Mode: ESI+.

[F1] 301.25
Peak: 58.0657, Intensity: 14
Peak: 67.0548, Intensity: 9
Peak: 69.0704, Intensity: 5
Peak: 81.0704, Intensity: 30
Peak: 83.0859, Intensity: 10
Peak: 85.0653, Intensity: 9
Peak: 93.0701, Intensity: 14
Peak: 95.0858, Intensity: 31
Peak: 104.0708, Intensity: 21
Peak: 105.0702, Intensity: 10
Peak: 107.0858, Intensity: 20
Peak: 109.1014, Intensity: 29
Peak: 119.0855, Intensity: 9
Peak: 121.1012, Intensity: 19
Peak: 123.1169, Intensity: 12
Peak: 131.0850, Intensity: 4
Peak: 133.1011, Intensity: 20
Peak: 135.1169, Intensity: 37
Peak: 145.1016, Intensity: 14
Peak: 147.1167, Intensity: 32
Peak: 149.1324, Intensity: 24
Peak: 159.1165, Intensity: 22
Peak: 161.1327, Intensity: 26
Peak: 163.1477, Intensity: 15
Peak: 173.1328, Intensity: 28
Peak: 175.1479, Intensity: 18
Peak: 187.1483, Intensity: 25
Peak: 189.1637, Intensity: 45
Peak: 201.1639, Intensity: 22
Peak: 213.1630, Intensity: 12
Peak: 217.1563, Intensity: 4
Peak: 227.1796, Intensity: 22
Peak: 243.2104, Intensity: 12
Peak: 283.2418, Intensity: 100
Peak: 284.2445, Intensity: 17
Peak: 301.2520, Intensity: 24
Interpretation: Fragments with one fitting formula: 149.1324 C11H17+, 135.1169 C10H15+, 123.1169 C9H15+, 109.1014 C8H13+, 107.0858 C8H11+, 104.0708 C4H10NO2+, 95.0858 C7H11+, 93.0701 C7H9+, 85.0653 C5H9O+, 83.0859 C6H11+, 81.0704 C6H9+, 69.0704 C5H9+, 67.0548 C5H7+, 58.0657 C3H8N+. Elutes at 323 s.

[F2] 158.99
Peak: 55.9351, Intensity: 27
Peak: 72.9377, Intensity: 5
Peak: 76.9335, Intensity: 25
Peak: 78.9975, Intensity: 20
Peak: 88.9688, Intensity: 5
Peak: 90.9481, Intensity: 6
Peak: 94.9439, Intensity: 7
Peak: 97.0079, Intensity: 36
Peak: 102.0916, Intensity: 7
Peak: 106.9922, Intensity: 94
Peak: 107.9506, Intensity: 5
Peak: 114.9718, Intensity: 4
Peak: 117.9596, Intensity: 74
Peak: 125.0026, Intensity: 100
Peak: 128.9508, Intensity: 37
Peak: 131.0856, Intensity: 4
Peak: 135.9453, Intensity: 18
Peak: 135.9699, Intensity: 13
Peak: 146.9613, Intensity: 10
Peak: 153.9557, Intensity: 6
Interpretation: Reads as inorganic or metal-containing ion. Estimated probability 0.80. Elutes at 315 s.

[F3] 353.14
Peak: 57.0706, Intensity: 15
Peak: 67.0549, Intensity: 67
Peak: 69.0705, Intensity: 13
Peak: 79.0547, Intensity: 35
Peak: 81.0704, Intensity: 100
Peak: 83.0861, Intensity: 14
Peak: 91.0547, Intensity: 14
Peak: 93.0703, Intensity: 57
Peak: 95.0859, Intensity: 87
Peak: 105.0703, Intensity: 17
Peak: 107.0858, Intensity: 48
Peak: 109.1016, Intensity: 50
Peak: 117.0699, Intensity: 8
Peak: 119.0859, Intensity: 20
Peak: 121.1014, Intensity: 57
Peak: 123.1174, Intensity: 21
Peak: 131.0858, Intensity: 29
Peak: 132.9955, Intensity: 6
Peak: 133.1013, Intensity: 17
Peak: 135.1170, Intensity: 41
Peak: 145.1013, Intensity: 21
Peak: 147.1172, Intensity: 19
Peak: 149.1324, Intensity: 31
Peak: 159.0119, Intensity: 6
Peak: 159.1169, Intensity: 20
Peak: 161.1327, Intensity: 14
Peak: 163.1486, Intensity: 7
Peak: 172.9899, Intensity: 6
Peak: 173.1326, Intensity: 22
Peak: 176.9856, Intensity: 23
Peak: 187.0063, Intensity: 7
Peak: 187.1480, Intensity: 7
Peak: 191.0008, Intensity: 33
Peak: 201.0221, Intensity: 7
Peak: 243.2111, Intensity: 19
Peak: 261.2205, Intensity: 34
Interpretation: Fragments with one fitting formula: 173.1326 C13H17+, 161.1327 C12H17+, 159.1169 C12H15+, 149.1324 C11H17+, 147.1172 C11H15+, 145.1013 C11H13+, 135.1170 C10H15+, 133.1013 C10H13+, 131.0858 C10H11+, 123.1174 C9H15+, 119.0859 C9H11+, 117.0699 C9H9+, 109.1016 C8H13+, 107.0858 C8H11+, 105.0703 C8H9+, 95.0859 C7H11+, 93.0703 C7H9+, 91.0547 C7H7+, 83.0861 C6H11+, 81.0704 C6H9+, 79.0547 C6H7+, 69.0705 C5H9+, 67.0549 C5H7+. Elutes at 318 s.

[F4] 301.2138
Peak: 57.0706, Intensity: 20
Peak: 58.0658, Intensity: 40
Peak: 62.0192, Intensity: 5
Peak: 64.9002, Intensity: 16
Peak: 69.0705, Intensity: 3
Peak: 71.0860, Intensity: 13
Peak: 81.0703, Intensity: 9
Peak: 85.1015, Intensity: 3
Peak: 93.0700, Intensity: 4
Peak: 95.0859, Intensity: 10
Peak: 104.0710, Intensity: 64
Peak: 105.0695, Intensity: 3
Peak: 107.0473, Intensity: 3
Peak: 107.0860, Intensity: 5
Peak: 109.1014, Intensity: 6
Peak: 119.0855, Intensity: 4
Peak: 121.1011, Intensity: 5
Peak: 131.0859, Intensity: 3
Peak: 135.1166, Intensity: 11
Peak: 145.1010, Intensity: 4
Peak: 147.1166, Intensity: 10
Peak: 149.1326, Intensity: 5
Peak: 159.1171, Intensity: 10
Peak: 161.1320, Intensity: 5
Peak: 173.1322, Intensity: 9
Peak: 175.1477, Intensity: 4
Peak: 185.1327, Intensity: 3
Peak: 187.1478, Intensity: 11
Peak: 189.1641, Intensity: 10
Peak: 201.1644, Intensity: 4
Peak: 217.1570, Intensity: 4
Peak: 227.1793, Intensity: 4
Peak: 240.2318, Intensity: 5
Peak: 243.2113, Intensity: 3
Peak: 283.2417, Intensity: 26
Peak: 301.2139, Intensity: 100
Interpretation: Fragments with one fitting formula: 149.1326 C11H17+, 147.1166 C11H15+, 135.1166 C10H15+, 119.0855 C9H11+, 109.1014 C8H13+, 107.0860 C8H11+, 104.0710 C4H10NO2+, 95.0859 C7H11+, 93.0700 C7H9+, 81.0703 C6H9+, 71.0860 C5H11+, 69.0705 C5H9+. Elutes at 322 s.

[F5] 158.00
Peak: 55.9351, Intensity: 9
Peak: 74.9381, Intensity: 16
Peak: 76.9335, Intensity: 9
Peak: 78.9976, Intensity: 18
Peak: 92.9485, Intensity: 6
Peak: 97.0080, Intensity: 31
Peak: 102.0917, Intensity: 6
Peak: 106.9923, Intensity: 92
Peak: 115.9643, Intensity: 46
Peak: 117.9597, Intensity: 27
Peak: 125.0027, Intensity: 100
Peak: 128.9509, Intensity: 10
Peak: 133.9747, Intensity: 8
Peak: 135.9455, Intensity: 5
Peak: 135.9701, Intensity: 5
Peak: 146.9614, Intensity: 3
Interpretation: Reads as inorganic or metal-containing ion. A better scan would help confirm this. Estimated probability 0.78. Elutes at 322 s.

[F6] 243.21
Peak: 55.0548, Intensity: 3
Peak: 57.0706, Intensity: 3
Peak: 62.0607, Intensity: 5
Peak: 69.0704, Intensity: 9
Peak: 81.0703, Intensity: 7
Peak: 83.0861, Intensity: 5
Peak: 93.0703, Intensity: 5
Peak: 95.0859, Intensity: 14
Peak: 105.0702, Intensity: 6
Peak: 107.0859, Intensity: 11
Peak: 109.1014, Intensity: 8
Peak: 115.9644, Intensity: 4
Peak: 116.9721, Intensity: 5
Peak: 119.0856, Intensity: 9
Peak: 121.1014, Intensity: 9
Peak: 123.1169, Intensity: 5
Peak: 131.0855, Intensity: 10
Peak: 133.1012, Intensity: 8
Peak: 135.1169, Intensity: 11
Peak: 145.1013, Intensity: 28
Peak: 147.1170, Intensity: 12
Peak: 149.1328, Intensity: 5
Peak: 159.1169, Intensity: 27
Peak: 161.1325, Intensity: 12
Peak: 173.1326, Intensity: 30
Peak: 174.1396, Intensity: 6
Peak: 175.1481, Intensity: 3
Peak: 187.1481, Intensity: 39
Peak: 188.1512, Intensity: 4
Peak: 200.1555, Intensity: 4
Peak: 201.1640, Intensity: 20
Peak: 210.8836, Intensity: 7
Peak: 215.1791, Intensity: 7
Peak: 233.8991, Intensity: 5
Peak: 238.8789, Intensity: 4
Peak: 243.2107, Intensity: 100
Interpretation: Fragments with one fitting formula: 173.1326 C13H17+, 161.1325 C12H17+, 159.1169 C12H15+, 149.1328 C11H17+, 147.1170 C11H15+, 145.1013 C11H13+, 135.1169 C10H15+, 133.1012 C10H13+, 131.0855 C10H11+, 123.1169 C9H15+, 119.0856 C9H11+, 109.1014 C8H13+, 107.0859 C8H11+, 105.0702 C8H9+, 95.0859 C7H11+, 93.0703 C7H9+, 83.0861 C6H11+, 81.0703 C6H9+, 69.0704 C5H9+, 55.0548 C4H7+. Elutes at 322 s.

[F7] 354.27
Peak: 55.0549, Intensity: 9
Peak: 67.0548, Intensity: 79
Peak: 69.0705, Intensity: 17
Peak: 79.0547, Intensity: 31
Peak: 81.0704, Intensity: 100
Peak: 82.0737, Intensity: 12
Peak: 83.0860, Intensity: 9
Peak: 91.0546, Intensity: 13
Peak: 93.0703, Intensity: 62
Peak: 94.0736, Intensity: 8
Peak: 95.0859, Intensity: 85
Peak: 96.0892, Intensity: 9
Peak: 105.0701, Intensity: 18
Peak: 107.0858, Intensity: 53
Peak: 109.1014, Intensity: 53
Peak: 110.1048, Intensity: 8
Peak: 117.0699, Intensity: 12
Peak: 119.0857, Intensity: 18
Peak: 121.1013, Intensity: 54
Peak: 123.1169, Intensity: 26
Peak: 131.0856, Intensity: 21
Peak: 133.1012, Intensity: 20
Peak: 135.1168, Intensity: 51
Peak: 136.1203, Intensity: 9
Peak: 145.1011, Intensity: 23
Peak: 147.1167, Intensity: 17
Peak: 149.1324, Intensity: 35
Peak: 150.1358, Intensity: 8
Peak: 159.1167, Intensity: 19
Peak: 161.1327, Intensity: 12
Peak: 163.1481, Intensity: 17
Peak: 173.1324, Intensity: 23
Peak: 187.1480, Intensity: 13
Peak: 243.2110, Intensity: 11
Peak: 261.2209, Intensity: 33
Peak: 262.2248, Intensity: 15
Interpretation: Fragments with one fitting formula: 149.1324 C11H17+, 147.1167 C11H15+, 145.1011 C11H13+, 135.1168 C10H15+, 133.1012 C10H13+, 131.0856 C10H11+, 123.1169 C9H15+, 119.0857 C9H11+, 117.0699 C9H9+, 109.1014 C8H13+, 107.0858 C8H11+, 105.0701 C8H9+, 95.0859 C7H11+, 93.0703 C7H9+, 91.0546 C7H7+, 83.0860 C6H11+, 81.0704 C6H9+, 79.0547 C6H7+, 69.0705 C5H9+, 67.0548 C5H7+. Elutes at 313 s.

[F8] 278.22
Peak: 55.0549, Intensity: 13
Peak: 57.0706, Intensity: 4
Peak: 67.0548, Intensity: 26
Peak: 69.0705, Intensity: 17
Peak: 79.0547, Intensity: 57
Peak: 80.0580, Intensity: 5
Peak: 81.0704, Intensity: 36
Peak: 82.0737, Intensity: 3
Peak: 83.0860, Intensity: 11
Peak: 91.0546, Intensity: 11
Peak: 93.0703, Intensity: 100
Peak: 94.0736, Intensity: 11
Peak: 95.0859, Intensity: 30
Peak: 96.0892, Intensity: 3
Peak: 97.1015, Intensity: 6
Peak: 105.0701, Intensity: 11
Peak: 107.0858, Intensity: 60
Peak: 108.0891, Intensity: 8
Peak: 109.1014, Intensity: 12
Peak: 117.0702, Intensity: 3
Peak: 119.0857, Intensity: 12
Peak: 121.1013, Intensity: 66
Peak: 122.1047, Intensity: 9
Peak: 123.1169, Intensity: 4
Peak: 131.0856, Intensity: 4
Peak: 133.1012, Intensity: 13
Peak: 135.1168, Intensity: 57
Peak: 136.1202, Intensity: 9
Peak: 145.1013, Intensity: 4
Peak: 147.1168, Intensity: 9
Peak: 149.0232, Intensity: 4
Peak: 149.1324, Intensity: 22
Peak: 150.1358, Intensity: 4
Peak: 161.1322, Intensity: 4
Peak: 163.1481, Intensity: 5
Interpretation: Ion formula probably C18H29O2+. The selected precursor is its M+1 isotope peak. Estimated probability 0.88. Elutes at 316 s.

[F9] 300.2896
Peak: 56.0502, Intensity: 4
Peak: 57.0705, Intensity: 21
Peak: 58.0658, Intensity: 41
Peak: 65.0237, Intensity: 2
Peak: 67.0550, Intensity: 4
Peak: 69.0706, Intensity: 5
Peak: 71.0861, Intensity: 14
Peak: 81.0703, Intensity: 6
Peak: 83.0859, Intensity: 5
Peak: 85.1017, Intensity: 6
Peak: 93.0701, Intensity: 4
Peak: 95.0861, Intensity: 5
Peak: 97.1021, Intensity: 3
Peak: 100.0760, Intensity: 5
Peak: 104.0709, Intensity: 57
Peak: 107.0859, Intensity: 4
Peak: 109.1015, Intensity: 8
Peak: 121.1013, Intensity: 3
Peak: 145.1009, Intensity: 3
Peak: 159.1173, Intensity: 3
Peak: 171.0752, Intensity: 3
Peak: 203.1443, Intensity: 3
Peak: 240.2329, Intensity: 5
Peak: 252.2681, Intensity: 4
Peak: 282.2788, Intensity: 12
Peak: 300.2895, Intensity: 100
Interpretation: Fragments with one fitting formula: 104.0709 C4H10NO2+, 100.0760 C5H10NO+, 95.0861 C7H11+, 93.0701 C7H9+, 85.1017 C6H13+, 83.0859 C6H11+, 81.0703 C6H9+, 71.0861 C5H11+, 69.0706 C5H9+, 58.0658 C3H8N+, 57.0705 C4H9+. Elutes at 316 s.

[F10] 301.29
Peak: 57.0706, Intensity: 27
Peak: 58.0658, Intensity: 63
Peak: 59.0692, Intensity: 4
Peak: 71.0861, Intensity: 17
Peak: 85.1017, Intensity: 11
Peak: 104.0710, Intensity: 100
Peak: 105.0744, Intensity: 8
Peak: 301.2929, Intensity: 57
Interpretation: Fragments with one fitting formula: 85.1017 C6H13+, 71.0861 C5H11+. Elutes at 318 s.

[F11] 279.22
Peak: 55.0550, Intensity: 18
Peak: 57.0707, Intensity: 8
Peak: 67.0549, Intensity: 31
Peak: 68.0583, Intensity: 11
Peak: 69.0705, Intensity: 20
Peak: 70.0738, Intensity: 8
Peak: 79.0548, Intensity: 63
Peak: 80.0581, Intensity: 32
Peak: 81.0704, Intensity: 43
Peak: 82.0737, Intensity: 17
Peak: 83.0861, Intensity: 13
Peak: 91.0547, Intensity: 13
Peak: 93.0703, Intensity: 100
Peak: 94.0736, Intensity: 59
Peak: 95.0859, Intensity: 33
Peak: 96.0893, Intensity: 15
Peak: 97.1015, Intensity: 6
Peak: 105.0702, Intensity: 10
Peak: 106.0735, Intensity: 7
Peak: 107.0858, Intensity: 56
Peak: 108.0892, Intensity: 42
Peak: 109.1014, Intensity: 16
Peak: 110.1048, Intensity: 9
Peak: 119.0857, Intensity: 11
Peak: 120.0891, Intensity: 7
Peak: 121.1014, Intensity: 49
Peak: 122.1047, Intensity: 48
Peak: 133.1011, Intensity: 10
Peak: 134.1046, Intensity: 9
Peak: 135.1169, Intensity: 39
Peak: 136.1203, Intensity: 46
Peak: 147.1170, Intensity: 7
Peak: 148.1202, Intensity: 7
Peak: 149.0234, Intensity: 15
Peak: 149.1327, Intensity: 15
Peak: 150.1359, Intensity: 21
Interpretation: Fragments with one fitting formula: 79.0548 C6H7+, 69.0705 C5H9+, 67.0549 C5H7+. Elutes at 317 s.

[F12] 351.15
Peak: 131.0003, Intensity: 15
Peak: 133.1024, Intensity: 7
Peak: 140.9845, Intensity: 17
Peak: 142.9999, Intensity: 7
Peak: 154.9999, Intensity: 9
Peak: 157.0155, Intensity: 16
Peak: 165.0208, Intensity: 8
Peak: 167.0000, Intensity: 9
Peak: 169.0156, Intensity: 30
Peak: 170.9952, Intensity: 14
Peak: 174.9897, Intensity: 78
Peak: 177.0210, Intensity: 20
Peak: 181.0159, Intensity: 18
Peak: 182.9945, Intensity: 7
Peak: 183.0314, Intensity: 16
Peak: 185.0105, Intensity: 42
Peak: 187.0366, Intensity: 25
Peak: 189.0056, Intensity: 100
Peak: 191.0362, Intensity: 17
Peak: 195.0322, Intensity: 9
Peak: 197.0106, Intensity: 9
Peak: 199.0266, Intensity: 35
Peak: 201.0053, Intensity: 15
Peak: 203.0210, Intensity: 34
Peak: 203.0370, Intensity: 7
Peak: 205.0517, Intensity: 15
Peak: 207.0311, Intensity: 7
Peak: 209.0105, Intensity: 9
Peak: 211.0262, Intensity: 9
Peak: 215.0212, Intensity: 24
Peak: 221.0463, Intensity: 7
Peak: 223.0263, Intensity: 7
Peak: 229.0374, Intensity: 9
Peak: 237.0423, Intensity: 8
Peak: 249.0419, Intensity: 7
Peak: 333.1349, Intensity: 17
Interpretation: Probably not a sample metabolite as such: nickel adduct ion, NiC15H33O3S+. Estimated probability 0.80. Elutes at 317 s.

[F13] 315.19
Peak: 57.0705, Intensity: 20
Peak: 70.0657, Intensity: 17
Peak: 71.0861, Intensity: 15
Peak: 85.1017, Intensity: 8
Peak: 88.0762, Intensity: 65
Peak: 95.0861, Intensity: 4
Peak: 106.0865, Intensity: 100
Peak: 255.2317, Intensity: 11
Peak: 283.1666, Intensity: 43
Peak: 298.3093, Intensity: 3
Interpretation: Fragments with one fitting formula: 106.0865 C4H12NO2+, 88.0762 C4H10NO+, 85.1017 C6H13+, 71.0861 C5H11+, 70.0657 C4H8N+. Elutes at 315 s.

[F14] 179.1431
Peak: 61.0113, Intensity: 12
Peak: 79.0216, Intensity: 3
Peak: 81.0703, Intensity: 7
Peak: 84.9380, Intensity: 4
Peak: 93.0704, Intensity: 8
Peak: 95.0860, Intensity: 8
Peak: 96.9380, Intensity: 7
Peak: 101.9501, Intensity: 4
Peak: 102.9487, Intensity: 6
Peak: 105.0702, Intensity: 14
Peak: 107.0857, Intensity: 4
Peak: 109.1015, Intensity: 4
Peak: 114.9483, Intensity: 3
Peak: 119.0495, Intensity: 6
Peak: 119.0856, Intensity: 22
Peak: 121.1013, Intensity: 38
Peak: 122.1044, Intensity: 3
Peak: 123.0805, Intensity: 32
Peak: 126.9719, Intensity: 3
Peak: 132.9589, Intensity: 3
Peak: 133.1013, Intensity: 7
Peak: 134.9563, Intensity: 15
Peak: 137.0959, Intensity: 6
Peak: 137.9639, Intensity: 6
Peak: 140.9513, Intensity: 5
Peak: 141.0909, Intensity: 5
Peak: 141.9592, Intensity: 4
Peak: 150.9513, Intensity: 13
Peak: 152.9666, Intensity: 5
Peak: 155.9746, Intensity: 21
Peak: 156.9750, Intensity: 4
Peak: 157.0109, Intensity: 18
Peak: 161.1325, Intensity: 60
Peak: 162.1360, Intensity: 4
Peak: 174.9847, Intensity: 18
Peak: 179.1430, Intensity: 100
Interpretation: Fragments with one fitting formula: 161.1325 C12H17+, 137.0959 C9H13O+, 133.1013 C10H13+, 123.0805 C8H11O+, 119.0856 C9H11+, 109.1015 C8H13+, 107.0857 C8H11+, 105.0702 C8H9+, 95.0860 C7H11+, 93.0704 C7H9+, 81.0703 C6H9+. Elutes at 323 s.

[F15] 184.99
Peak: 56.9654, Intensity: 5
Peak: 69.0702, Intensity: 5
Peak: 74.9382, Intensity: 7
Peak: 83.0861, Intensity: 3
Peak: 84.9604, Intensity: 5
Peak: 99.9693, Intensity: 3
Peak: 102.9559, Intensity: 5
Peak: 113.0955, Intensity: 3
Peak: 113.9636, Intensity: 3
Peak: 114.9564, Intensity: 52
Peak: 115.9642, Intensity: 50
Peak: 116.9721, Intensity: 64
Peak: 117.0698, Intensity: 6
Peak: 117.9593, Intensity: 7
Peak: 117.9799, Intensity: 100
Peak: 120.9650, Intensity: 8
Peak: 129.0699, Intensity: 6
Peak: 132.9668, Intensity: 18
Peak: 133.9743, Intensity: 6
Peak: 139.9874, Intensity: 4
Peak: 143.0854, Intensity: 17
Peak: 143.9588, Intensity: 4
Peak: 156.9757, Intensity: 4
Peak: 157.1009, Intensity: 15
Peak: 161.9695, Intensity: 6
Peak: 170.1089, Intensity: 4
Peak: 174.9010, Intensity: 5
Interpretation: Reads as inorganic or metal-containing ion. Estimated probability 0.80. Elutes at 320 s.

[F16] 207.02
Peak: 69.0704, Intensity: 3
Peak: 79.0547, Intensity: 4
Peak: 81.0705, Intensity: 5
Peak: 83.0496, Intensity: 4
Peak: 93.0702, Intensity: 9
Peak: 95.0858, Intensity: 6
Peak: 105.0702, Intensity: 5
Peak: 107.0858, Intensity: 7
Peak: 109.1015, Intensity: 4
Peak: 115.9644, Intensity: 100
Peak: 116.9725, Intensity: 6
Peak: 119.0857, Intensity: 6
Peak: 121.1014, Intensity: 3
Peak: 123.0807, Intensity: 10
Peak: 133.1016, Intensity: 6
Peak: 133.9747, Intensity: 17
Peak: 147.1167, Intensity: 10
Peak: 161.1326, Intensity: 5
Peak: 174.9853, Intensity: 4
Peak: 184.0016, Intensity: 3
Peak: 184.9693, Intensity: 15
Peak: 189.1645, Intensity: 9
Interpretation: Reads as inorganic or metal-containing ion. A better scan would help confirm this. Estimated probability 0.78. Elutes at 322 s.

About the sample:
Source: Euphorbiaceae
Acquired on: Q-Exactive Plus
Preparation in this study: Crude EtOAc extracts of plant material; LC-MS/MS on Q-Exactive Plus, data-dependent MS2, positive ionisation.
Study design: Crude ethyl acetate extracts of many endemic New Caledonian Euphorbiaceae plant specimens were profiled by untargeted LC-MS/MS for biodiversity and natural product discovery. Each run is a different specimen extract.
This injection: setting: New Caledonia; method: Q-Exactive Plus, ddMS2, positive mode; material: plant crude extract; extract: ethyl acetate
Title: New Caledonian Euphorbiaceae part2
Accession: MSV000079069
